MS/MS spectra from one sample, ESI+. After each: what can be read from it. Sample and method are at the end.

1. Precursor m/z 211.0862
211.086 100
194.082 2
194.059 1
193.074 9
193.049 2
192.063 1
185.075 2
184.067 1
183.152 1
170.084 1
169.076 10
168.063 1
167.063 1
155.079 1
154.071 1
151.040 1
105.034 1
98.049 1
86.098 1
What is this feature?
Ion C13H11N2O+, likely [M+H]+ of C13H10N2O; structure open. It comes off at 4.3 min.
Annotated peaks: 105.034 = C7H5O+; 169.076 = C11H9N2+ loss of C2H2O; 193.074 = C13H9N2+ loss of H2O; 194.059 = C13H8NO+ loss of NH3; 211.086 = C13H11N2O+ precursor

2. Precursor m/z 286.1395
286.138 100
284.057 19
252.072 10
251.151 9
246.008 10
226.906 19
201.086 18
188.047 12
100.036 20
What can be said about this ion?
Tentative composition C12H20N3O5+. This scan alone may not settle the call. It comes off at 4.3 min.

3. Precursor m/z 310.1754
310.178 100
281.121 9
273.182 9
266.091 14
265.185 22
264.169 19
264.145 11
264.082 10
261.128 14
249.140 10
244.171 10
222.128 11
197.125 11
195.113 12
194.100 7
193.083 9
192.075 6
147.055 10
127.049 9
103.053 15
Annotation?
Tentative composition C15H24N3O4+. This ion alone may not settle the call. It comes off at 4.4 min.

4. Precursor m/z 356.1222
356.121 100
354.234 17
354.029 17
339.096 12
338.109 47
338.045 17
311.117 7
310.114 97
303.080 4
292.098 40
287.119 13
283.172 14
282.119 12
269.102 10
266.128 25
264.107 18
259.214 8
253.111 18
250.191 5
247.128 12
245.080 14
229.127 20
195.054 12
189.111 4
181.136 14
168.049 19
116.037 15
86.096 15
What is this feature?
Precursor loses NH3 to 339.096. By mass alone: 86.096 C5H12N+. Candidate ion formulas, none certain: C16H20F2N3O2S+, score 0.34. It comes off at 4.4 min.

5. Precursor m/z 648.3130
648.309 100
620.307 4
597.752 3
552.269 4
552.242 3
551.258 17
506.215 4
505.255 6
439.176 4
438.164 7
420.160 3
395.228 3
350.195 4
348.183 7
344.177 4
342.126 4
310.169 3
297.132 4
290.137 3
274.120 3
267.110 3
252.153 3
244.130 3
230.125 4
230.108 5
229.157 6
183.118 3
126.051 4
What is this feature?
Ion C31H43N7NaO7+, likely [M+Na]+ of C31H43N7O7; structure open. This ion alone may not settle the call. It comes off at 4.4 min.

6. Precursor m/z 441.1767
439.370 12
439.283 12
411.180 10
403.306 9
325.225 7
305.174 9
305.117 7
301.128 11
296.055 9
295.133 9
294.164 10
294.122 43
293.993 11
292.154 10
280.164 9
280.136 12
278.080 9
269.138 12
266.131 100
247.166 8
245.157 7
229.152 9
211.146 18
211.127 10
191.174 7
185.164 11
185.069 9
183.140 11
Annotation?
Candidate ion formulas, none certain: C22H25N4O6+, score 0.10. It comes off at 4.4 min.

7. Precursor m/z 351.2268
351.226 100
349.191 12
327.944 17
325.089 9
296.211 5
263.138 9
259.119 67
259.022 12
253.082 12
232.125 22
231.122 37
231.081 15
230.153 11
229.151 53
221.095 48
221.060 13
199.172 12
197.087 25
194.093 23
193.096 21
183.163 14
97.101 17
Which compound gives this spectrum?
The ion is C17H32N2NaO4+. This ion alone may not settle the call. It comes off at 4.5 min.

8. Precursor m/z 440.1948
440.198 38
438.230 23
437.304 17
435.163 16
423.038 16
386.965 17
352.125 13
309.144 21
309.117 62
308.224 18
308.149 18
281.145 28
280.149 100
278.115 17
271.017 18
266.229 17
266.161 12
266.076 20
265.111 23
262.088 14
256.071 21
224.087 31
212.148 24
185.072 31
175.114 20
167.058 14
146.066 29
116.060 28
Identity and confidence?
Ion C22H26N5O5+, likely [M+H]+ of C22H25N5O5; structure open. This scan alone may not settle the call. It comes off at 4.5 min.
Annotated peaks: 185.072 = C11H9N2O+; 212.148 = C9H18N5O+; 256.071 = C13H10N3O3+; 262.088 = C17H12NO2+; 265.111 = C15H13N4O+; 266.076 = C11H12N3O5+; 266.161 = C12H20N5O2+; 309.117 = C13H17N4O5+; 352.125 = C19H18N3O4+ loss of C3H8N2O
Possible structures for C22H25N5O5 [M+H]+ (probability): CC(C)CC(NC(=O)c1cc2c(cn1)[nH]c1ccccc12)C(=O)NC(CC(N)=O)C(=O)O (in silico), p=0.13; other, p=0.87

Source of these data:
Species: Staphylococcus epidermidis
MS platform: maXis
This injection: material: bacterial culture supernatant extract; extract: methanol; medium: Tryptic Soy Broth; setting: healthy human skin isolate
Data set: Staphylococcus healthy skin isolates
Accession: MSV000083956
